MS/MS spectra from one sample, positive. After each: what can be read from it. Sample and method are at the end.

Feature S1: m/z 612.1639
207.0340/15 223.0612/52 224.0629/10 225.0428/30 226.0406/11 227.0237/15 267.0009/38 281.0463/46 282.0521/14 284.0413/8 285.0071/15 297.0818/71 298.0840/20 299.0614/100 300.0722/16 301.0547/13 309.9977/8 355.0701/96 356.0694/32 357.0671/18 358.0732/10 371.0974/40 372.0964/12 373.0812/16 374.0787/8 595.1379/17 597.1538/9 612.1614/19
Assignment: Reads as siloxane background ion. Observed at 519 s.

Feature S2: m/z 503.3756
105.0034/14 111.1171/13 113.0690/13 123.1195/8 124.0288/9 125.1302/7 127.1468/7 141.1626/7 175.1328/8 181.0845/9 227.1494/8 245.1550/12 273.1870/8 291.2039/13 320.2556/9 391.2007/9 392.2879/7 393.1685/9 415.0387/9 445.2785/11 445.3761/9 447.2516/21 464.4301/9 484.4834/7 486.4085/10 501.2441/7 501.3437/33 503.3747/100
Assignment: Tentative composition C28H55O5S+. A better scan would help confirm this. Observed at 516 s.

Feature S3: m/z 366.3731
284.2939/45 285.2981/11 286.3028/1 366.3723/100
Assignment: [M+H]+ of C24H47NO; probably N-cyclohexyloctadecanamide, CCCCCCCCCCCCCCCCCC(=O)NC1CCCCC1 or a near isomer. A better scan would help confirm this. Observed at 518 s.
Peak assignments: 284.2939 C18H38NO+ (loss of C6H10); 366.3723 C24H48NO+ (precursor)
Possible structures for C24H47NO [M+H]+ (probability): N-cyclohexyloctadecanamide, CCCCCCCCCCCCCCCCCC(=O)NC1CCCCC1, p=73%; none of these, p=27%

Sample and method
Organism or sample type: Homo sapiens
Instrument: maXis
Preparation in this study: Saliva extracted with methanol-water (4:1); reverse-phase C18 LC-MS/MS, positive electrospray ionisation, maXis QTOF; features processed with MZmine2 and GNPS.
Extract: methanol-water (4:1)
Method: C18 reverse phase, ESI positive, maXis
Clinical group: severe dental caries
Material: saliva
Dentition stage: Mixed
Study: Children Saliva
MassIVE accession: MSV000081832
